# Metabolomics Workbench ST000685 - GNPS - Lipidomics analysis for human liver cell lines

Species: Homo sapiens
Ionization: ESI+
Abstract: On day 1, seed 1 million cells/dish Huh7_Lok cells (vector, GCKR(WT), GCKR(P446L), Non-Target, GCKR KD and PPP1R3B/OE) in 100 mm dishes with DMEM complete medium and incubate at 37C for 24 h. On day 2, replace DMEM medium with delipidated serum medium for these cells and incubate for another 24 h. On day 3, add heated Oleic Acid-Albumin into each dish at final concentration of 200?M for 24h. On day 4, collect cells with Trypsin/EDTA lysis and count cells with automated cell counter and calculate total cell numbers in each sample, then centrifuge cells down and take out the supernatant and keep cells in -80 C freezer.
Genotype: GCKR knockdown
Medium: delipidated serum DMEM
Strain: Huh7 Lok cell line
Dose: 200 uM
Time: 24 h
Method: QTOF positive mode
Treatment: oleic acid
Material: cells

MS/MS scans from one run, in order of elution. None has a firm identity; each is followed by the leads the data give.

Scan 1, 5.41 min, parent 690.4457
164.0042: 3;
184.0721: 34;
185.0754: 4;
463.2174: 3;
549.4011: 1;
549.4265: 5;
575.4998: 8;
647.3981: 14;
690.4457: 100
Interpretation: The ion is C37H66NNaO7P+. Class: Glycerophospholipids. This ion alone may not settle the call. (p = 0.98).
Annotated peaks: 690.4457 C37H66NNaO7P+ precursor; 549.4265 C35H58NaO3+

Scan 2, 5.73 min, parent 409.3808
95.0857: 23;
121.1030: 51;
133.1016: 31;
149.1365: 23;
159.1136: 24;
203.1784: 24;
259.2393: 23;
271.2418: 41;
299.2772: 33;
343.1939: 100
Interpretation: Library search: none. No formula scored well. Low-mass fragments fit 133.1016 C10H13+, 95.0857 C7H11+.

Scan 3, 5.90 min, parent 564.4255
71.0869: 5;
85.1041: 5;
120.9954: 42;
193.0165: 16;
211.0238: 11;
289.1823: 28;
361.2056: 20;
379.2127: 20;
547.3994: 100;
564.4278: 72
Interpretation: Tentatively Propanoic acid, 3,3'-sulfonylbis-, didodecyl ester, CCCCCCCCCCCCOC(=O)CCS(=O)(=O)CCC(=O)OCCCCCCCCCCCC or a related isomer (C30H58O6S, [M+NH4]+). (p = 0.61).
Possible structures for C30H58O6S [M+NH4]+ (probability): Propanoic acid, 3,3'-sulfonylbis-, didodecyl ester, CCCCCCCCCCCCOC(=O)CCS(=O)(=O)CCC(=O)OCCCCCCCCCCCC: 0.61; other: 0.39
Annotated peaks: 564.4278 C30H62NO6S+ precursor; 547.3994 C30H59O6S+; 379.2127 C18H35O6S+; 289.1823 C15H29O3S+; 193.0165 C6H9O5S+; 120.9954 C3H5O3S+

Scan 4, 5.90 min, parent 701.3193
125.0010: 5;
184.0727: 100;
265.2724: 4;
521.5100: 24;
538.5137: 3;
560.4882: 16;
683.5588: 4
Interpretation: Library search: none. Tentative formulas, best first: C39H49N4O4S2+ (43% of fragment height).

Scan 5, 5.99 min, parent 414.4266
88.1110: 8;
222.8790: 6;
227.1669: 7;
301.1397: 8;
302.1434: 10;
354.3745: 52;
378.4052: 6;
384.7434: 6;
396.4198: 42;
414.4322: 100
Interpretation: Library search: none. No formula scored well. Losses from the precursor: 2 H2O to 378.4052. Low-mass fragments fit 88.1110 C5H14N+.

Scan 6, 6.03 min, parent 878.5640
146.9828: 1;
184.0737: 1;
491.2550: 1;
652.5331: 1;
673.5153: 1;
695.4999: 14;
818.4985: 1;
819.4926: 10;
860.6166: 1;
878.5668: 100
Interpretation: C50H82NNaO8P+; most likely C50H82NO8P as [M+Na]+. No structure assigned. Class: Glycerophospholipids. (p = 0.89).
Annotated peaks: 878.5668 C50H82NNaO8P+ precursor; 819.4926 C47H73NaO8P+; 146.9828 C4H4O4P+

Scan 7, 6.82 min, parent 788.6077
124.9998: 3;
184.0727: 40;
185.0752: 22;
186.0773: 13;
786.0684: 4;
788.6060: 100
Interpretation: Tentative composition C44H85NO8P+. Class: Glycerophospholipids. What was isolated is the M+2 isotope of that ion. (p = 0.88)

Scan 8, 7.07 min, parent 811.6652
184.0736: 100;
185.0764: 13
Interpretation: C47H92N2O6P+; most likely C47H91N2O6P as [M+H]+. No structure assigned. Class: Sphingolipids. (p = 0.86).
Annotated peaks: 184.0736 C5H15NO4P+

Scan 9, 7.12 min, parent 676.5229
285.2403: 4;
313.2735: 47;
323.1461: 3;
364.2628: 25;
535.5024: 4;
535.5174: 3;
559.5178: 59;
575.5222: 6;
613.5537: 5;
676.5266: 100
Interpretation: C37H75NO7P+; most likely C37H74NO7P as [M+H]+. No structure assigned. Class: Glycerophospholipids. (p = 0.80).
Annotated peaks: 676.5266 C37H75NO7P+ precursor; 559.5178 C34H72O3P+; 313.2735 C19H37O3+; 285.2403 C17H33O3+

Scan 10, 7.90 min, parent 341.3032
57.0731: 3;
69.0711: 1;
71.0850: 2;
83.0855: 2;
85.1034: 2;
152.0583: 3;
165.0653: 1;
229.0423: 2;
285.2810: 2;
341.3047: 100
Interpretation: Tentative composition C21H41O3+.

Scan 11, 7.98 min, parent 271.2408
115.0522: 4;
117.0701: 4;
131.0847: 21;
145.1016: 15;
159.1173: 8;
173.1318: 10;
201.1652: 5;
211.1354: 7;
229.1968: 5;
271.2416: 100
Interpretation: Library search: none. Tentative formulas, best first: C20H31+ (48% of fragment height). If C20H31+: main product ions: 173.1318 C13H17+, 159.1173 C12H15+, 145.1016 C11H13+, 131.0847 C10H11+, 117.0701 C9H9+.

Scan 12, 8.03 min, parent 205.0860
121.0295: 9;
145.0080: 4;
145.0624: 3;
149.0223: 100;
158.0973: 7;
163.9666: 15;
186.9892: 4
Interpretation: [M+H-H2O]+ of C12H14O4; probably Monobutyl phthalate, CCCCOC(=O)c1ccccc1C(=O)O or a near isomer. Class: Benzene and substituted derivatives. (p = 0.81).
Possible structures for C12H14O4 [M+H-H2O]+ (probability): Monobutyl phthalate, CCCCOC(=O)c1ccccc1C(=O)O: 0.39; other: 0.61
Annotated peaks: 149.0223 C8H5O3+

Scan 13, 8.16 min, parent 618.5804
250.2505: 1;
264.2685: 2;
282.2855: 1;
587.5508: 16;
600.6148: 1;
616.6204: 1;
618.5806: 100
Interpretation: The ion is C38H77NNaO3+. This ion alone may not settle the call.

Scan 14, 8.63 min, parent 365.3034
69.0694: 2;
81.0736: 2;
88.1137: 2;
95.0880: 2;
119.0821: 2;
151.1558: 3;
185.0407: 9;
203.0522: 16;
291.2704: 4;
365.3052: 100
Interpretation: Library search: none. No formula scored well. Low-mass fragments fit 69.0694 C5H9+.

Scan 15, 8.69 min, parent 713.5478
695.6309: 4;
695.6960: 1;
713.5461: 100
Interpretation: Tentative composition C41H78O7P+. This scan alone may not settle the call.

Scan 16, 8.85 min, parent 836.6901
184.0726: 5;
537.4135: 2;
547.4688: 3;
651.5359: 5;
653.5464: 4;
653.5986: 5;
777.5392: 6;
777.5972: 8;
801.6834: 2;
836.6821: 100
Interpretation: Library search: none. No formula scored well.

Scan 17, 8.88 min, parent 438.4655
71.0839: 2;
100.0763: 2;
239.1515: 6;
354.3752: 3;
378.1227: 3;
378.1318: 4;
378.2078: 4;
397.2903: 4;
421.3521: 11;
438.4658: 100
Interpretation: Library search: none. No formula scored well. Low-mass fragments fit 100.0763 C5H10NO+.

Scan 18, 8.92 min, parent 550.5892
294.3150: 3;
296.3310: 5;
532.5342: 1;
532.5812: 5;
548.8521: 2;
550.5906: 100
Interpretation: Tentative composition C37H76NO+. (p = 0.87).
Annotated peaks: 550.5906 C37H76NO+ precursor; 532.5812 C37H74N+; 296.3310 C20H42N+; 294.3150 C20H40N+

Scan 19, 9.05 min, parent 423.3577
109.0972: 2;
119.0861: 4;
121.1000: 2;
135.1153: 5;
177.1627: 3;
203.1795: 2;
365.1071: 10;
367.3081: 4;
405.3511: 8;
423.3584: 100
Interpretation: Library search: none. No formula scored well. Low-mass fragments fit 119.0861 C9H11+.

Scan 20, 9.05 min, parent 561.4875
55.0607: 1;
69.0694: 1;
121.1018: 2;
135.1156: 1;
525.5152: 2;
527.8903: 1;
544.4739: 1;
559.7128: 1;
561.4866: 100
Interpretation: Tentative composition C36H65O4+.

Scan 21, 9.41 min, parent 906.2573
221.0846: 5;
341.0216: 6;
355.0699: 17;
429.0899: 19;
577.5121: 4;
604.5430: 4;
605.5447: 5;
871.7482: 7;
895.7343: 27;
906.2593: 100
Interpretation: Reads as siloxane background ion. This scan alone may not settle the call. (p = 0.93)

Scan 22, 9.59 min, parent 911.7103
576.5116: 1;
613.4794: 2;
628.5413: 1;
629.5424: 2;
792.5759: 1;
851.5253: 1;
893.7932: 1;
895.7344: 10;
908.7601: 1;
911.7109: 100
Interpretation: The ion is C55H100KO7+. This ion alone may not settle the call.

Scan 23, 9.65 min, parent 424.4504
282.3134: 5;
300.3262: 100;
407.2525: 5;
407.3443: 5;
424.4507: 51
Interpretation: Tentative composition C28H58NO+. (p = 0.75).
Possible structures for C28H57NO [M+H]+ (probability): N-dodecylhexadecanamide, CCCCCCCCCCCCCCCC(=O)NCCCCCCCCCCCC: 0.06; N-tetradecyltetradecanamide, CCCCCCCCCCCCCCNC(=O)CCCCCCCCCCCCC: 0.04; other: 0.90
Annotated peaks: 424.4507 C28H58NO+ precursor; 300.3262 C19H42NO+; 282.3134 C19H40N+

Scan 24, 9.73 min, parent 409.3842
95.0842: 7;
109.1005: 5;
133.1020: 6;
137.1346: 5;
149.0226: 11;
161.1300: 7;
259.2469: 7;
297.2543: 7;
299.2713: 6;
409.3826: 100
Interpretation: Tentative composition C30H49+. (p = 0.54).
Annotated peaks: 409.3826 C30H49+ precursor; 299.2713 C22H35+; 133.1020 C10H13+; 109.1005 C8H13+; 95.0842 C7H11+

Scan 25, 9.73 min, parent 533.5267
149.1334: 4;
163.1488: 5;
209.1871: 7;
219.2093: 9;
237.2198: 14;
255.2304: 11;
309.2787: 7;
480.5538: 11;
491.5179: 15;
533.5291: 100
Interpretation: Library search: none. Tentative formulas, best first: C36H69O2+ (64% of fragment height). Losses from the precursor: C2H2O to 491.5179. Low-mass fragments fit 163.1488 C12H19+, 149.1334 C11H17+.

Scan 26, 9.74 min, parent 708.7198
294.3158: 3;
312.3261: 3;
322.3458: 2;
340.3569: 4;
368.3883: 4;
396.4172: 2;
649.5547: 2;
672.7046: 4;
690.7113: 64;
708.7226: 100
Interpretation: Tentative composition C46H94NO3+. This scan alone may not settle the call. (p = 0.71).
Annotated peaks: 708.7226 C46H94NO3+ precursor; 690.7113 C46H92NO2+; 672.7046 C46H90NO+; 368.3883 C24H50NO+; 340.3569 C22H46NO+; 312.3261 C20H42NO+; 294.3158 C20H40N+

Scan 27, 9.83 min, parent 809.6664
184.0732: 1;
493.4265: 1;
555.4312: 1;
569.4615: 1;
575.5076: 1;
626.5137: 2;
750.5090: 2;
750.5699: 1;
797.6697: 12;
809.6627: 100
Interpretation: Tentative composition C50H90NaO6+. This ion alone may not settle the call.

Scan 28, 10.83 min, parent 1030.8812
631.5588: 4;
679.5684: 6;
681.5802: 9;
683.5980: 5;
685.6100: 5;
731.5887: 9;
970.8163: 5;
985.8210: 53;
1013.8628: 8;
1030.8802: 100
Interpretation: C67H116NO6+; most likely C67H112O6 as [M+NH4]+. No structure assigned. Class: Glycerolipids. (p = 0.88).
Annotated peaks: 1030.8802 C67H116NO6+ precursor; 985.8210 C65H109O6+; 970.8163 C64H108NO5+; 731.5887 C48H77NO4+•; 685.6100 C45H81O4+; 683.5980 C45H79O4+; 681.5802 C45H77O4+; 679.5684 C45H75O4+

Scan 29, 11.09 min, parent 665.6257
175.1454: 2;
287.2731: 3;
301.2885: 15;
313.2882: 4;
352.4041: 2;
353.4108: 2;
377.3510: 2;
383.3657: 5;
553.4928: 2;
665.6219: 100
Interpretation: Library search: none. Tentative formulas, best first: C46H81O2+ (67% of fragment height). The first would be C46H80O2 as [M+H]+. If C46H81O2+: fragment formulas: 553.4928 C38H65O2+, 383.3657 C28H47+, 353.4108 C25H53+, 313.2882 C23H37+, 301.2885 C22H37+, 287.2731 C21H35+.

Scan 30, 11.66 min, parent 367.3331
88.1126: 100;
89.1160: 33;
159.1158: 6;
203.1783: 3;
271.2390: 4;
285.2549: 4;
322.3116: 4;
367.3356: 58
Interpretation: Tentative composition C27H43+. This scan alone may not settle the call. Much of the strong signal is not assigned to this ion.
